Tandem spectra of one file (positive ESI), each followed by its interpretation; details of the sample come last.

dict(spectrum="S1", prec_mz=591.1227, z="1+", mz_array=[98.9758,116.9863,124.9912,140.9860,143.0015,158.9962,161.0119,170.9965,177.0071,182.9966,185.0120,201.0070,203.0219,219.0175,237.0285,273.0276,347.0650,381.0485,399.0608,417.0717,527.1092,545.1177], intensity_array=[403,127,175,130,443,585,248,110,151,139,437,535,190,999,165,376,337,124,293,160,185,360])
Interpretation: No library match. Formula: undetermined. Losses from the precursor: CH2O2 to 545.1177, CH2O2 + H2O to 527.1092. Elutes at 153 s.

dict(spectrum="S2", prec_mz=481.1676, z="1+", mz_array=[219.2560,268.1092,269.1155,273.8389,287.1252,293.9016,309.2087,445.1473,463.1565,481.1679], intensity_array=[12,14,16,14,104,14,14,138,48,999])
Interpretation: Tentative composition C21H30NaO11+. Confidence 0.67. Elutes at 155 s.
Annotated peaks: m/z 481.1679 precursor; m/z 287.1252 C15H20NaO4+; m/z 269.1155 C15H18NaO3+

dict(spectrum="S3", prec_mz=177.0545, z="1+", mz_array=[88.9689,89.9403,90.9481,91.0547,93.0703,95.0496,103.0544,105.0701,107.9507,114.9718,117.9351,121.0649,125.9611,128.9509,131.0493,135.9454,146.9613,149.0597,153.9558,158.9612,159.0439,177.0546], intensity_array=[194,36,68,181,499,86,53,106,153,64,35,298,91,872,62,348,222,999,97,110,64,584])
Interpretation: Tentative composition C10H9O3+. Confidence 0.72. Elutes at 155 s.
Annotated peaks: m/z 177.0546 precursor; m/z 159.0439 C10H7O2+ (loss of H2O); m/z 149.0597 C9H9O2+ (loss of CO); m/z 131.0493 C9H7O+ (loss of CH2O2); m/z 121.0649 C8H9O+ (loss of C2O2); m/z 105.0701 C8H9+ (loss of C2O3); m/z 103.0544 C8H7+ (loss of C2H2O3); m/z 95.0496 C6H7O+ (loss of C4H2O2); m/z 93.0703 C7H9+ (loss of C3O3); m/z 91.0547 C7H7+ (loss of C3H2O3)

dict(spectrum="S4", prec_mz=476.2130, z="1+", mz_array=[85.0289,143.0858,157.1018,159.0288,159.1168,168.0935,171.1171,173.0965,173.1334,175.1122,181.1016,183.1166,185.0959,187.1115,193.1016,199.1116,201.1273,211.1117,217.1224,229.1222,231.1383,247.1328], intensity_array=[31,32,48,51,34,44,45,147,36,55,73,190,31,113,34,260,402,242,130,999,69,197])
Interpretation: Tentative composition C21H34NO11+. Another ion of the same compound would help confirm this. Confidence 0.67. Elutes at 155 s.
Annotated peaks: m/z 247.1328 C15H19O3+; m/z 231.1383 C15H19O2+; m/z 229.1222 C15H17O2+; m/z 217.1224 C14H17O2+; m/z 211.1117 C15H15O+; m/z 201.1273 C14H17O+; m/z 199.1116 C14H15O+; m/z 187.1115 C13H15O+; m/z 183.1166 C14H15+; m/z 181.1016 C14H13+; m/z 175.1122 C12H15O+; m/z 173.0965 C12H13O+; m/z 171.1171 C13H15+; m/z 159.0288 C6H7O5+; m/z 157.1018 C12H13+

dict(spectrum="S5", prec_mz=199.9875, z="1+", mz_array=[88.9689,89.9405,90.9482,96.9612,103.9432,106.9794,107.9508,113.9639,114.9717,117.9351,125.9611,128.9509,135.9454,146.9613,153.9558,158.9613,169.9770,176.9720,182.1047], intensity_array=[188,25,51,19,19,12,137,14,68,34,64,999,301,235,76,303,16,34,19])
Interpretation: Likely inorganic or metal-containing ion. Confidence 0.80. Elutes at 155 s.

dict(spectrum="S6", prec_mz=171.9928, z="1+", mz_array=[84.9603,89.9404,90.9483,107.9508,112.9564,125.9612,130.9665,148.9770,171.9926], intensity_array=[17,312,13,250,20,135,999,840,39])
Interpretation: Likely inorganic or metal-containing ion. Confidence 0.80. Elutes at 157 s.

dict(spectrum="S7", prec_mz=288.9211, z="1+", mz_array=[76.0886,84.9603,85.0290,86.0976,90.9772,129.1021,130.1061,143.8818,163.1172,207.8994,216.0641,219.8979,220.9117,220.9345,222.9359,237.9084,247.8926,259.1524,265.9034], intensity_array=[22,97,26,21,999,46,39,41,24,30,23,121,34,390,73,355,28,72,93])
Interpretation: Likely inorganic or metal-containing ion. Confidence 0.80. Elutes at 158 s.

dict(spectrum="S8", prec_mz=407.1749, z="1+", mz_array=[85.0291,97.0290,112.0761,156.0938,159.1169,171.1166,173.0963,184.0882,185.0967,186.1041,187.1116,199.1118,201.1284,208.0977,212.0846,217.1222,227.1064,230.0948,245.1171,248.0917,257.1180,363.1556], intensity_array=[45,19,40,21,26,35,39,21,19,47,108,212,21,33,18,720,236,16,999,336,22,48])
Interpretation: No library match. Formula candidates: C19H27N4O4S+ 0.10. Elutes at 158 s.

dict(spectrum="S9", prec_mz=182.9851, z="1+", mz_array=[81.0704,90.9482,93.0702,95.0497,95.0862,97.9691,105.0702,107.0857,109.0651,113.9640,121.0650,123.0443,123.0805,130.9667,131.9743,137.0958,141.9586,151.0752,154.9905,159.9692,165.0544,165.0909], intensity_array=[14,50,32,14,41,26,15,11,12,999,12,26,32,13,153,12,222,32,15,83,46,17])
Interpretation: Likely inorganic or metal-containing ion. Confidence 0.80. Elutes at 159 s.

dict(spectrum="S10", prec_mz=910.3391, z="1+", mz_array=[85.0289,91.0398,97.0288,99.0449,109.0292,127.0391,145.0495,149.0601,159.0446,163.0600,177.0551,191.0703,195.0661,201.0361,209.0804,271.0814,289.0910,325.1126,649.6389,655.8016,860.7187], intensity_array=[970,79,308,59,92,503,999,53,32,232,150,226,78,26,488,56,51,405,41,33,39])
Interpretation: C35H60NO26+; most likely C35H56O26 as [M+NH4]+. No structure assigned. Confidence 0.73. Elutes at 159 s.
Annotated peaks: m/z 325.1126 C12H21O10+; m/z 271.0814 C12H15O7+; m/z 209.0804 C11H13O4+; m/z 195.0661 C10H11O4+; m/z 191.0703 C11H11O3+; m/z 177.0551 C10H9O3+; m/z 163.0600 C6H11O5+; m/z 149.0601 C9H9O2+; m/z 145.0495 C6H9O4+; m/z 127.0391 C6H7O3+; m/z 109.0292 C6H5O2+; m/z 99.0449 C5H7O2+; m/z 97.0288 C5H5O2+; m/z 91.0398 C3H7O3+; m/z 85.0289 C4H5O2+

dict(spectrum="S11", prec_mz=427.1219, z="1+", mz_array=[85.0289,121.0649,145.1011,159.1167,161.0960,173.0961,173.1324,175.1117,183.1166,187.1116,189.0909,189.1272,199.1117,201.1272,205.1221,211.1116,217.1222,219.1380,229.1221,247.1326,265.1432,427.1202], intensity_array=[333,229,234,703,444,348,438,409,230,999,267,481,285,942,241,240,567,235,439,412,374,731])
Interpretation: [M+Na]+ of C17H24O11; a weak lead is Theviridoside, COC(=O)C1=COC(OC2OC(CO)C(O)C(O)C2O)C2C(CO)=CCC12O or something close to it. Confidence 0.56. Elutes at 160 s.
Annotated peaks: m/z 427.1202 precursor; m/z 265.1432 C15H21O4+; m/z 247.1326 C15H19O3+; m/z 229.1221 C15H17O2+; m/z 219.1380 C14H19O2+; m/z 217.1222 C14H17O2+; m/z 211.1116 C15H15O+; m/z 205.1221 C13H17O2+; m/z 201.1272 C14H17O+; m/z 199.1117 C14H15O+; m/z 189.1272 C13H17O+; m/z 189.0909 C12H13O2+; m/z 187.1116 C13H15O+; m/z 183.1166 C14H15+; m/z 175.1117 C12H15O+; m/z 173.1324 C13H17+; m/z 173.0961 C12H13O+; m/z 161.0960 C11H13O+; m/z 159.1167 C12H15+; m/z 145.1011 C11H13+; m/z 121.0649 C8H9O+; m/z 85.0289 C4H5O2+
Possible structures for C17H24O11 [M+Na]+ (probability): Theviridoside, COC(=O)C1=COC(OC2OC(CO)C(O)C(O)C2O)C2C(CO)=CCC12O, p=0.20; hastatoside, COC(=O)C1=COC(OC2OC(CO)C(O)C(O)C2O)C2C(C)CC(=O)C12O, p=0.06; gardenoside, COC(=O)C1=COC(OC2OC(CO)C(O)C(O)C2O)C2C1C=CC2(O)CO, p=0.06; COC(=O)C1=COC(OC2OC(CO)C(O)C(O)C2O)C2C1(O)CC1OC12C, p=0.05; none of these, p=0.63

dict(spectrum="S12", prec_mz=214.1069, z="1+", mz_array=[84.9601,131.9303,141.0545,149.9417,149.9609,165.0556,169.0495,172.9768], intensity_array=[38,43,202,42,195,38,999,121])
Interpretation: Tentative composition C10H16NO4+. Confidence 0.80. Elutes at 160 s.
Annotated peaks: m/z 169.0495 C8H9O4+ (loss of C2H7N); m/z 141.0545 C7H9O3+ (loss of C3H7NO)

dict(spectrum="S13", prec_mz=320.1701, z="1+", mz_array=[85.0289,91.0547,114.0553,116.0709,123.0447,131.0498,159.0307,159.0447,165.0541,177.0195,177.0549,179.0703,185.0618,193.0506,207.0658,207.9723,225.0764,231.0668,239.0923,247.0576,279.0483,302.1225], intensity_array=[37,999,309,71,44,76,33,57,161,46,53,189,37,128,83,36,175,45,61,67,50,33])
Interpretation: Tentative composition C14H26NO7+. Another ion of the same compound would help confirm this. Confidence 0.57. Elutes at 165 s.
Annotated peaks: m/z 239.0923 C12H15O5+ (loss of C2H11NO2); m/z 225.0764 C11H13O5+ (loss of C3H13NO2); m/z 207.0658 C11H11O4+; m/z 165.0541 C9H9O3+; m/z 159.0447 C10H7O2+; m/z 131.0498 C9H7O+; m/z 123.0447 C7H7O2+; m/z 91.0547 C7H7+

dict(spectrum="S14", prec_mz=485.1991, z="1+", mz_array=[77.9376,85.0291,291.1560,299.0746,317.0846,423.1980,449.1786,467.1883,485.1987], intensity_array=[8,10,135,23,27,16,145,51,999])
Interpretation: C21H34NaO11+; most likely C21H34O11 as [M+Na]+. No structure assigned. Confidence 0.73. Elutes at 166 s.
Annotated peaks: m/z 485.1987 precursor; m/z 467.1883 C21H32NaO10+ (loss of H2O); m/z 317.0846 C11H18NaO9+; m/z 299.0746 C11H16NaO8+; m/z 85.0291 C4H5O2+

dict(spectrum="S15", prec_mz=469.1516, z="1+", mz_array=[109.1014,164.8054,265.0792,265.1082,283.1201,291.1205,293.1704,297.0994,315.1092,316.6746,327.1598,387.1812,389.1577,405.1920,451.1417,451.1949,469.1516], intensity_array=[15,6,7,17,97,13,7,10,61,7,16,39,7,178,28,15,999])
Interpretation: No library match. Formula: undetermined. Losses from the precursor: H2O to 451.1417. Low-mass fragments fit 109.1014 C8H13+. Elutes at 166 s.

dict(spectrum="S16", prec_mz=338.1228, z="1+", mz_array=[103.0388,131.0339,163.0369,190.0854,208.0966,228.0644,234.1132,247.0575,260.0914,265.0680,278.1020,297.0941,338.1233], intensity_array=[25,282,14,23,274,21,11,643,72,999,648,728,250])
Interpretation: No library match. Formula: undetermined. Losses from the precursor: C2H4O2 to 278.1020. Low-mass fragments fit 131.0339 C5H7O4+. Elutes at 166 s.

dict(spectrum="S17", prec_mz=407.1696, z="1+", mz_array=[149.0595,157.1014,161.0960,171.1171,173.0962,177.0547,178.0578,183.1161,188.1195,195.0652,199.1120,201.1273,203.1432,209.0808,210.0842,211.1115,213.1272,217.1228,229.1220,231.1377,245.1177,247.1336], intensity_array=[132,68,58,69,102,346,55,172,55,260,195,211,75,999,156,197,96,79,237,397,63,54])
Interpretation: Tentative composition C21H27O8+. This scan alone may not settle the call. Confidence 0.88. Elutes at 169 s.
Annotated peaks: m/z 247.1336 C15H19O3+; m/z 245.1177 C15H17O3+; m/z 231.1377 C15H19O2+; m/z 229.1220 C15H17O2+; m/z 217.1228 C14H17O2+; m/z 213.1272 C15H17O+; m/z 211.1115 C15H15O+; m/z 209.0808 C11H13O4+; m/z 203.1432 C14H19O+; m/z 201.1273 C14H17O+; m/z 199.1120 C14H15O+; m/z 195.0652 C10H11O4+; m/z 177.0547 C10H9O3+; m/z 173.0962 C12H13O+; m/z 171.1171 C13H15+; m/z 161.0960 C11H13O+; m/z 157.1014 C12H13+; m/z 149.0595 C9H9O2+

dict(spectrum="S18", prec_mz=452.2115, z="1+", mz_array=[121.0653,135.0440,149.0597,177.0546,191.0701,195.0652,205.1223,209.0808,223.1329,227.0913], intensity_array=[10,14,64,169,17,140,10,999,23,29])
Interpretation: [M+NH4]+ of C19H30O11; a weak lead is 7-O-Ethylmorroniside, CCOC1CC2C(C(=O)OC)=COC(OC3OC(CO)C(O)C(O)C3O)C2C(C)O1 or something close to it. Class: Prenol lipids. Confidence 0.51. Elutes at 170 s.
Annotated peaks: m/z 209.0808 C11H13O4+; m/z 195.0652 C10H11O4+; m/z 177.0546 C10H9O3+; m/z 149.0597 C9H9O2+
Possible structures for C19H30O11 [M+NH4]+ (probability): 7-O-Ethylmorroniside, CCOC1CC2C(C(=O)OC)=COC(OC3OC(CO)C(O)C(O)C3O)C2C(C)O1, p=0.36; Secologanin dimethyl acetal, C=CC1C(OC2OC(CO)C(O)C(O)C2O)OC=C(C(=O)OC)C1CC(OC)OC, p=0.04; CCOC1CC(C)(O)C2C(OC3OC(CO)C(O)C(O)C3O)OC=C(C(=O)OC)C12 (in silico), p=0.04; CCOC1(C)CC(O)C2C(C(=O)OC)=COC(OC3OC(CO)C(O)C(O)C3O)C21 (in silico), p=0.03; none of these, p=0.53

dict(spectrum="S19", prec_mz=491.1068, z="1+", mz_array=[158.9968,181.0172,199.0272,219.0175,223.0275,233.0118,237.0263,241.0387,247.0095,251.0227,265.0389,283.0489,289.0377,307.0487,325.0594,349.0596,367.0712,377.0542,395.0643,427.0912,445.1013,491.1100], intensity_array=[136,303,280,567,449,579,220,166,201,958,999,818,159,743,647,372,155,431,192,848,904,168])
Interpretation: Likely metal adduct ion. Confidence 0.52. Elutes at 170 s.

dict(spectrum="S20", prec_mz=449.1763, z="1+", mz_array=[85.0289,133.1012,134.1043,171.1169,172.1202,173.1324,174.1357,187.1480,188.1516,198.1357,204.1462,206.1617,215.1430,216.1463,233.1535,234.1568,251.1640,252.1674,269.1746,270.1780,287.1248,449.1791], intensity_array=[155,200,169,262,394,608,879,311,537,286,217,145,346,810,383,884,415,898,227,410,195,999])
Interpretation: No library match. Formula: undetermined. Losses from the precursor: C6H10O5 to 287.1248. Low-mass fragments fit 173.1324 C13H17+, 171.1169 C13H15+, 133.1012 C10H13+, 85.0289 C4H5O2+. Elutes at 172 s.

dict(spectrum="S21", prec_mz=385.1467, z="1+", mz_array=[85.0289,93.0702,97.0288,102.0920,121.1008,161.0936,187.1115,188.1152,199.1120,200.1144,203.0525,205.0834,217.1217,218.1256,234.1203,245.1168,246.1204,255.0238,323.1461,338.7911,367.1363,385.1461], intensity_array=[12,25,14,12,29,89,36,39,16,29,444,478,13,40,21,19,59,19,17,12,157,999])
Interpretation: [M+Na]+ of C16H26O9; probably CC1=C(COC2OC(CO)C(O)C(O)C2O)C(C(CO)C(=O)O)CC1 or a near isomer. Confidence 0.77. Elutes at 173 s.
Annotated peaks: m/z 385.1461 precursor; m/z 367.1363 C16H24NaO8+ (loss of H2O); m/z 245.1168 C15H17O3+; m/z 205.0834 C10H14NaO3+; m/z 203.0525 C6H12NaO6+; m/z 187.1115 C13H15O+; m/z 161.0936 C9H14NaO+; m/z 121.1008 C9H13+; m/z 93.0702 C7H9+
Possible structures for C16H26O9 [M+Na]+ (probability): CC1=C(COC2OC(CO)C(O)C(O)C2O)C(C(CO)C(=O)O)CC1, p=0.77; CC(O)(COC1OC(CO)C(O)C(O)C1O)C1=C(C(=O)O)CCCC1, p=0.04; none of these, p=0.19

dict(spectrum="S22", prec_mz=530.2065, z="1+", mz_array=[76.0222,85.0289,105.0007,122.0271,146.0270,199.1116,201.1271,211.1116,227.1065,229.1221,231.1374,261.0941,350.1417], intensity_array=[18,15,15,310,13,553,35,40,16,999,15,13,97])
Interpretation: C24H36NO10S+; most likely C24H35NO10S as [M+H]+. No structure assigned. Class: Organooxygen compounds. Confidence 0.86. Elutes at 174 s.
Annotated peaks: m/z 350.1417 C18H24NO4S+; m/z 229.1221 C15H17O2+; m/z 199.1116 C14H15O+; m/z 122.0271 C3H8NO2S+

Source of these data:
Source: Stachytarpheta cayennensis
Acquired on: Q Exactive
Material: plant
Extract: methanol-water (4:1)
Method: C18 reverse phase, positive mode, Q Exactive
Latitude and longitude as deposited: 21.62 N, 158.02 W
Title: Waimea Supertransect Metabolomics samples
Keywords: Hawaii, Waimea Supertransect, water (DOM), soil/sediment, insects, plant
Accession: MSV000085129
